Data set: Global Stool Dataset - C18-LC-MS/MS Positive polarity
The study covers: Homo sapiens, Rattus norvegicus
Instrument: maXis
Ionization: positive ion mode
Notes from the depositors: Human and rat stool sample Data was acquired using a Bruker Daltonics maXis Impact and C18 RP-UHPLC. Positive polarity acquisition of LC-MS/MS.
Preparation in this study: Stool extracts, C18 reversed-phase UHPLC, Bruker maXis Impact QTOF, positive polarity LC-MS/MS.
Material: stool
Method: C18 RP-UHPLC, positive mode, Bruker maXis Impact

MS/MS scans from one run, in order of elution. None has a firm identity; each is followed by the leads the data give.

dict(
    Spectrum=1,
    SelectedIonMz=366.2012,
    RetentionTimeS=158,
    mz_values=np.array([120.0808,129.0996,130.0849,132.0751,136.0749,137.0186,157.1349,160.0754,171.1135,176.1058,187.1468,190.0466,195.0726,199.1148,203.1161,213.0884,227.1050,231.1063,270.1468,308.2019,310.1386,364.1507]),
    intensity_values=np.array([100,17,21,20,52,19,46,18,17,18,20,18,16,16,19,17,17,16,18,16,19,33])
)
Best ion formula, uncertain: C18H28N3O5+. A better scan would help confirm this. Confidence 0.68.
Candidates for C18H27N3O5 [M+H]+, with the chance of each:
13% Phe-Leu-Ser, CC(C)CC(NC(=O)C(N)Cc1ccccc1)C(=O)NC(CO)C(=O)O
10% Phe-Ile-Ser, CCC(C)C(NC(=O)C(N)Cc1ccccc1)C(=O)NC(CO)C(=O)O
3% Phe-Ser-Leu, CC(C)CC(NC(=O)C(CO)NC(=O)C(N)Cc1ccccc1)C(=O)O
3% Phe-Ser-Ile, CCC(C)C(NC(=O)C(CO)NC(=O)C(N)Cc1ccccc1)C(=O)O
71% not listed
Peaks:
310.1386: C14H20N3O5+ (loss of C4H8)
270.1468: C17H20NO2+ (loss of CH8N2O3)
227.1050: C15H15O2+ (loss of C3H13N3O3)
203.1161: C12H15N2O+ (loss of C6H13NO4)
190.0466: C5H8N3O5+ (loss of C13H20)
187.1468: C14H19+ (loss of C4H9N3O5)
176.1058: C11H14NO+ (loss of C7H14N2O4)
171.1135: C8H15N2O2+ (loss of C10H13NO3)
160.0754: C10H10NO+
137.0186: C2H5N2O5+
136.0749: C8H10NO+
130.0849: C6H12NO2+
120.0808: C8H10N+

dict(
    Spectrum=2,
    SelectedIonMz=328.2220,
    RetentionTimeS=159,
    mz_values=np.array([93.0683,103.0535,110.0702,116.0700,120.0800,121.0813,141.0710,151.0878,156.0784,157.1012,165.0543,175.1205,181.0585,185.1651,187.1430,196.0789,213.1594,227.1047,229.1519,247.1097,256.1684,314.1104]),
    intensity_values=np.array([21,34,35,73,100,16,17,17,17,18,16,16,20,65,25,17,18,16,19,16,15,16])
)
Best ion formula, uncertain: C16H30N3O4+. A better scan would help confirm this. Confidence 0.76.
Peaks:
213.1594: C11H21N2O2+ (loss of C5H9NO2)
187.1430: C9H19N2O2+ (loss of C7H11NO2)
185.1651: C10H21N2O+ (loss of C6H9NO3)
165.0543: C9H9O3+ (loss of C7H21N3O)
157.1012: C12H13+ (loss of C4H17N3O4)
120.0800: C8H10N+
116.0700: C5H10NO2+
110.0702: C5H8N3+
103.0535: C8H7+

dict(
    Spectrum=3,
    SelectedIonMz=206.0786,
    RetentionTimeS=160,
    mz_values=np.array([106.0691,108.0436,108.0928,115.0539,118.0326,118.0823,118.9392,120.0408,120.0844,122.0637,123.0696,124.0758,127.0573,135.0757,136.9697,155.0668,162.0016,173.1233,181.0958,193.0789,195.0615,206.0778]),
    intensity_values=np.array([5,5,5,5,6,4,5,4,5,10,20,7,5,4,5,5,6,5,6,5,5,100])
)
No annotation.

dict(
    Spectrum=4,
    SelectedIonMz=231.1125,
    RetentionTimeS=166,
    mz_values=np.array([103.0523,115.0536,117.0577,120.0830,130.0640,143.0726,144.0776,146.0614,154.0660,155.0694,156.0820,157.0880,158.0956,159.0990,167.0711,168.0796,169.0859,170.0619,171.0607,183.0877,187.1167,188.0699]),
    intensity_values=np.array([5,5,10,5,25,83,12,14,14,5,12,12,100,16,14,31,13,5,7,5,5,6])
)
Likely Tetrahydroharman-3-carboxylic acid, CC1NC(C(=O)O)Cc2c1[nH]c1ccccc21 (C13H14N2O2, [M+H]+). A better scan would help confirm this. Confidence 0.70.
Candidates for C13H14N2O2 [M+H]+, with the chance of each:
70% Tetrahydroharman-3-carboxylic acid, CC1NC(C(=O)O)Cc2c1[nH]c1ccccc21
6% CC1NCC(C(=O)O)c2c1[nH]c1ccccc21
24% not listed
Peaks:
188.0699: C11H10NO2+ (loss of C2H5N)
168.0796: C12H10N+ (loss of CH5NO2)
158.0956: C11H12N+ (loss of C2H3NO2)
157.0880: C11H11N+•
143.0726: C10H9N+•
130.0640: C9H8N+ indolylmethyl (quinolinium)
115.0536: C9H7+ (loss of C4H8N2O2)

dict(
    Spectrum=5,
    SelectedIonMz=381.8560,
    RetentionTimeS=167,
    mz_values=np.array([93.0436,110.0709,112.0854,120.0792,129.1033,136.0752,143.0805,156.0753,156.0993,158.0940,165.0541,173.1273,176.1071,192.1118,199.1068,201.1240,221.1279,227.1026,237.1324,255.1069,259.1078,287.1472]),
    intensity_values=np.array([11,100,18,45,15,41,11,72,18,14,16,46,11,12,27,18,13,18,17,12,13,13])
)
Fragments with one fitting formula: 143.0805 C6H11N2O2+.

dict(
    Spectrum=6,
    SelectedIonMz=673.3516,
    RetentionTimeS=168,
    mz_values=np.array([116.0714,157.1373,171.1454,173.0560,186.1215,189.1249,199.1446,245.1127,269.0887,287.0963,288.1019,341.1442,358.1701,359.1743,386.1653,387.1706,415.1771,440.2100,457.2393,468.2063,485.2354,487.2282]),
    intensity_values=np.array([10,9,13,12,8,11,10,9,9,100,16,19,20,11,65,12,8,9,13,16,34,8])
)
Best ion formula, uncertain: C28H49N8O11+. Confidence 0.69.
Candidates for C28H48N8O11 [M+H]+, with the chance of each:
15% CC(NC(=O)C(NC(=O)C(NC(=O)C(NC(=O)C(CC(N)=O)NC(=O)CNC(=O)C(N)CC(=O)O)C(C)C)C(C)C)C(C)C)C(=O)O (in silico)
85% not listed
Peaks:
415.1771: C12H27N6O10+
199.1446: C10H19N2O2+
189.1249: C11H15N3+•

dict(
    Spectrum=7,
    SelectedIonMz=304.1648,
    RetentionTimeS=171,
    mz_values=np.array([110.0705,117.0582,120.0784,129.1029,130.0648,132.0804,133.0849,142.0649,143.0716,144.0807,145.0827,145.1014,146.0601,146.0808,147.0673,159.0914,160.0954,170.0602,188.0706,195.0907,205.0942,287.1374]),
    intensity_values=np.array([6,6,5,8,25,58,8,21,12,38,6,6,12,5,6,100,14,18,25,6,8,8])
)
[M+H]+ of C16H21N3O3; probably tryptophylvaline, CC(C)C(NC(=O)C(N)Cc1c[nH]c2ccccc12)C(=O)O or a near isomer. Confidence 0.70.
Candidates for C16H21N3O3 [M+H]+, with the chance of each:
70% tryptophylvaline, CC(C)C(NC(=O)C(N)Cc1c[nH]c2ccccc12)C(=O)O
30% not listed
Peaks:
287.1374: C16H19N2O3+ (loss of NH3)
195.0907: C13H11N2+ (loss of C3H11NO3)
188.0706: C11H10NO2+ (loss of C5H12N2O)
170.0602: C11H8NO+ (loss of C5H14N2O2)
159.0914: C10H11N2+ (loss of C6H11NO3)
146.0808: C6H12NO3+ (loss of C10H10N2)
146.0601: C9H8NO+ (loss of C7H14N2O2)
145.1014: C11H13+ (loss of C5H9N3O3)
144.0807: C10H10N+ (loss of C6H12N2O3)
143.0716: C10H9N+•
142.0649: C10H8N+ (loss of C6H14N2O3)
132.0804: C9H10N+ (loss of C7H12N2O3)
130.0648: C9H8N+ (loss of C7H14N2O3)
129.1029: C6H13N2O+ (loss of C10H9NO2)
110.0705: C5H8N3+ (loss of C11H14O3)

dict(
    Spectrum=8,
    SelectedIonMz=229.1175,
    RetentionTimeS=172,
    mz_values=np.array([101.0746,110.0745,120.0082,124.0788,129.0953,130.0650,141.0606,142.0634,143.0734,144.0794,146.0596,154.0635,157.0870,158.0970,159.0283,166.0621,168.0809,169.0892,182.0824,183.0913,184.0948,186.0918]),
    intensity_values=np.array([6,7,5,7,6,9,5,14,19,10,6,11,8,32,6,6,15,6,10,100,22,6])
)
No confident match or formula.

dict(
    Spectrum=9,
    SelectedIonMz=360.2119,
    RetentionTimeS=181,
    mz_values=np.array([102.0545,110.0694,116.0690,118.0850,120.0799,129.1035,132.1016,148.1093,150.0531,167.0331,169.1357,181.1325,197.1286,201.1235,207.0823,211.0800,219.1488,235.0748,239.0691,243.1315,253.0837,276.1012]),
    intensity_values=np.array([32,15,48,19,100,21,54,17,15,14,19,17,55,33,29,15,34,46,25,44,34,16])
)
Best ion formula, uncertain: C16H30N3O6+. A better scan would help confirm this. Confidence 0.86.
Peaks:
219.1488: C13H19N2O+ (loss of C3H11NO5)
201.1235: C9H17N2O3+ (loss of C7H13NO3)
197.1286: C10H17N2O2+ (loss of C6H13NO4)
181.1325: C10H17N2O+ (loss of C6H13NO5)
167.0331: C8H7O4+ (loss of C8H23N3O2)
132.1016: C6H14NO2+
120.0799: C8H10N+
118.0850: C5H12NO2+
102.0545: C4H8NO2+

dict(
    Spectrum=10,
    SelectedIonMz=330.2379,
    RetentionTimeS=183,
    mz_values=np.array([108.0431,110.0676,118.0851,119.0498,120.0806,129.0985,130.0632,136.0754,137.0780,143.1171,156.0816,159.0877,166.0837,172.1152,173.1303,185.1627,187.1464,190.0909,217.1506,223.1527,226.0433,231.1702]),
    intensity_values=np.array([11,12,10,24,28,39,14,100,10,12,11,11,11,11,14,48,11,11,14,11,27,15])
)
Best ion formula, uncertain: C16H32N3O4+. A better scan would help confirm this.

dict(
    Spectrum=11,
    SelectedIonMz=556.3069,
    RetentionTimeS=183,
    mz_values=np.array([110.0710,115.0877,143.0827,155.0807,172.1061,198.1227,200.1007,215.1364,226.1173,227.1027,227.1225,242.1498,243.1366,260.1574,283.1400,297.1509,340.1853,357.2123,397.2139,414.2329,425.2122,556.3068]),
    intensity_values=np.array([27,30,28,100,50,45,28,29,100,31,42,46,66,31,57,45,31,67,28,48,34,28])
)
Not annotated.

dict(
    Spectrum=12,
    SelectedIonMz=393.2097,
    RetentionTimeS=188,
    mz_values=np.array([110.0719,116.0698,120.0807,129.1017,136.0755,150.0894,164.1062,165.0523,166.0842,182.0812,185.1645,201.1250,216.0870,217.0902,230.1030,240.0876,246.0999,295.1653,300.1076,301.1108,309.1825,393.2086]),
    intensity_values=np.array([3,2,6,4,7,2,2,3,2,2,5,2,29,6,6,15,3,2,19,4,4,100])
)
Fragments with one fitting formula: 120.0807 C8H10N+, 116.0698 C5H10NO2+. Possible markers: 120.0807 (phenylalanine immonium).

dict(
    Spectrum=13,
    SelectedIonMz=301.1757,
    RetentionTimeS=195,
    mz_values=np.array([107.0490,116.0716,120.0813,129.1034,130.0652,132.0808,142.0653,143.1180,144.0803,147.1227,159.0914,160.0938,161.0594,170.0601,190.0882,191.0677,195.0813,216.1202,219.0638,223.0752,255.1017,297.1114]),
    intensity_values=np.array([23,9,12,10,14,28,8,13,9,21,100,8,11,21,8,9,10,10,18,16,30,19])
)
Ranked ion formulas (unconfirmed): C14H25N2O5+, score 0.15. Fragments with one fitting formula: 147.1227 C5H15N4O+, 143.1180 C7H15N2O+, 120.0813 C8H10N+.

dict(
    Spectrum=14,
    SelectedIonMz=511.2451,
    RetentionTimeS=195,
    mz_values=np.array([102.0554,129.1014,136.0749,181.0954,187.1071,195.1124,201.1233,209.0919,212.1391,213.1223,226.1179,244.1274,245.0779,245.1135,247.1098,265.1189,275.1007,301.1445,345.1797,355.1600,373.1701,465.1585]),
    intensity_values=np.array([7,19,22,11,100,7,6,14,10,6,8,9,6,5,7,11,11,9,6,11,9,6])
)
Fragments with one fitting formula: 102.0554 C4H8NO2+.

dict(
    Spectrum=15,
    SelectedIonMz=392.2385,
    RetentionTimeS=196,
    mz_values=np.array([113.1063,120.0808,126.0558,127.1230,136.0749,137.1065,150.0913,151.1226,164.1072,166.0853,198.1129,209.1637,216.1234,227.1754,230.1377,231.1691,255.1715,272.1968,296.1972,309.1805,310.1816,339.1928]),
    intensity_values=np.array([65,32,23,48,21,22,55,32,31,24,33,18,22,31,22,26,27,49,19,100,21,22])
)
Ranked ion formulas (unconfirmed): C17H34N3O7+, score 0.17. Fragments with one fitting formula: 164.1072 C10H14NO+, 151.1226 C9H15N2+, 150.0913 C9H12NO+, 137.1065 C8H13N2+, 127.1230 C7H15N2+, 120.0808 C8H10N+, 113.1063 C6H13N2+. Possible markers: 120.0808 (phenylalanine immonium).

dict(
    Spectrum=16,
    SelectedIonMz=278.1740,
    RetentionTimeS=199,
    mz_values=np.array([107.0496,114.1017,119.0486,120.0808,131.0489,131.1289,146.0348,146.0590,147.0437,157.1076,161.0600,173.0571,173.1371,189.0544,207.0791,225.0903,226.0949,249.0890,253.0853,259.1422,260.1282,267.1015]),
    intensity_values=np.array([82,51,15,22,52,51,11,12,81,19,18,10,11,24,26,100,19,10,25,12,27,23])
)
Fragments with one fitting formula: 157.1076 C6H13N4O+, 131.1289 C5H15N4+, 120.0808 C8H10N+, 114.1017 C5H12N3+, 107.0496 C7H7O+. Possible markers: 120.0808 (phenylalanine immonium).

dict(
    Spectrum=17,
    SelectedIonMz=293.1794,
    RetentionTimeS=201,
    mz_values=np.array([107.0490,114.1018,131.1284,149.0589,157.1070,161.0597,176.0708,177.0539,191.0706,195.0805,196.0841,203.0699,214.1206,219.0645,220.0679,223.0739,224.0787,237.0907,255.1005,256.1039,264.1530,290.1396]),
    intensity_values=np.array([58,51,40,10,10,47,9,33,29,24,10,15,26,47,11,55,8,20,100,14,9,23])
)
Fragments with one fitting formula: 131.1284 C5H15N4+, 114.1018 C5H12N3+.

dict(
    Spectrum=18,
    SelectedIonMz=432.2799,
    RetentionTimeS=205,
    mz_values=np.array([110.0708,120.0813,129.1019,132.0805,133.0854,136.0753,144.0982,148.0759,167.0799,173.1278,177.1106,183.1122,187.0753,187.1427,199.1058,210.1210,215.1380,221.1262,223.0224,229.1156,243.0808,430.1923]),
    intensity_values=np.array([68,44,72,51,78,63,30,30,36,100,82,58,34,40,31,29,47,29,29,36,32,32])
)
The ion is C18H42NO10+. A better scan would help confirm this. Much of the strong signal is not assigned to this ion.

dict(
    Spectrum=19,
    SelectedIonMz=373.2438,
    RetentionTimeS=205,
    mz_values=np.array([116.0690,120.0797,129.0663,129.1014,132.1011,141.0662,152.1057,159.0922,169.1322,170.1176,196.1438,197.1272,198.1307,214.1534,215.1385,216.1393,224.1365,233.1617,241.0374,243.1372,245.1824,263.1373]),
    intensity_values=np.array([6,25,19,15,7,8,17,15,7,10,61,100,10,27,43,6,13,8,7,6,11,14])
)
[M+H]+ of C17H32N4O5; a weak lead is Gln-Ile-Leu, CCC(C)C(NC(=O)C(N)CCC(N)=O)C(=O)NC(CC(C)C)C(=O)O or something close to it. Confidence 0.50.
Peaks:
263.1373: C14H19N2O3+ (loss of C3H14N2O2)
215.1385: C10H19N2O3+ (loss of C7H14N2O2)
214.1534: C10H20N3O2+ (loss of C7H13NO3)
197.1272: C10H17N2O2+ (loss of C7H16N2O3)
196.1438: C10H18N3O+ (loss of C7H15NO4)
170.1176: C9H16NO2+
169.1322: C9H17N2O+
159.0922: C10H11N2+
141.0662: C6H9N2O2+
132.1011: C6H14NO2+
129.1014: C6H13N2O+
129.0663: C5H9N2O2+
120.0797: C8H10N+

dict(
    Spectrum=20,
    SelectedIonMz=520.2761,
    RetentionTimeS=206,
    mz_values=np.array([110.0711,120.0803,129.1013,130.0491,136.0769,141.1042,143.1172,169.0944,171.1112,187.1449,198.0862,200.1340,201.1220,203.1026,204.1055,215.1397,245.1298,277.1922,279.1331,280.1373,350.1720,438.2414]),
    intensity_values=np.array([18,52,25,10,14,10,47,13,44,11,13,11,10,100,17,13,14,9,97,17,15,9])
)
Best ion formula, uncertain: C25H38N5O7+. Confidence 0.73.
Peaks:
279.1331: C14H19N2O4+
277.1922: C16H25N2O2+
215.1397: C10H19N2O3+
203.1026: C8H15N2O4+
201.1220: C9H17N2O3+
198.0862: C8H12N3O3+
169.0944: C6H11N5O+•
143.1172: C7H15N2O+
130.0491: C5H8NO3+
129.1013: C6H13N2O+
120.0803: C8H10N+
110.0711: C5H8N3+

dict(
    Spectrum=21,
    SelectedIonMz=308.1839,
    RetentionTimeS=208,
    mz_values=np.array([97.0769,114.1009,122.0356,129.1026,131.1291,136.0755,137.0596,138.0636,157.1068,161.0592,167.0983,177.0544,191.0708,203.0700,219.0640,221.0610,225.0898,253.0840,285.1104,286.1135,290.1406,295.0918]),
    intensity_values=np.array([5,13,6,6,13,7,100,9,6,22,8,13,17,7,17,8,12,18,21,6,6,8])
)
Ranked ion formulas (unconfirmed): C17H26NO4+, score 0.19. Fragments with one fitting formula: 131.1291 C5H15N4+, 129.1026 C6H13N2O+.

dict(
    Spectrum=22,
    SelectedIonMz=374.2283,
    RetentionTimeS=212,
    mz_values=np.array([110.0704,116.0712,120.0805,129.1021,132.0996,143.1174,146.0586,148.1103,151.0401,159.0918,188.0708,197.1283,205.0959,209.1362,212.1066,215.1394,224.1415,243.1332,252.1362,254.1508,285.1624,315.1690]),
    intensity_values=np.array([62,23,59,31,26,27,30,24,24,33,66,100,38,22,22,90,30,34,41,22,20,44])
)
Best ion formula, uncertain: C17H32N3O6+. Confidence 0.52.
Candidates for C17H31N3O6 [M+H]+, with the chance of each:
12% Glu-Ile-Leu, CCC(C)C(NC(=O)C(N)CCC(=O)O)C(=O)NC(CC(C)C)C(=O)O
7% CC(C)CC(NC(=O)C(CC(C)C)NC(=O)CCC(N)C(=O)O)C(=O)O
6% Glu-Leu-Ile, CCC(C)C(NC(=O)C(CC(C)C)NC(=O)C(N)CCC(=O)O)C(=O)O
5% Glu-Leu-Leu, CC(C)CC(NC(=O)C(CC(C)C)NC(=O)C(N)CCC(=O)O)C(=O)O
70% not listed
Peaks:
252.1362: C14H20O4+•
243.1332: C11H19N2O4+ (loss of C6H13NO2)
224.1415: C16H18N+ (loss of CH14N2O6)
215.1394: C10H19N2O3+ (loss of C7H13NO3)
212.1066: C14H14NO+ (loss of C3H18N2O5)
205.0959: C11H13N2O2+ (loss of C6H19NO4)
197.1283: C10H17N2O2+ (loss of C7H15NO4)
188.0708: C11H10NO2+ (loss of C6H22N2O4)
159.0918: C10H11N2+
143.1174: C7H15N2O+
129.1021: C6H13N2O+
120.0805: C8H10N+
116.0712: C5H10NO2+
110.0704: C5H8N3+
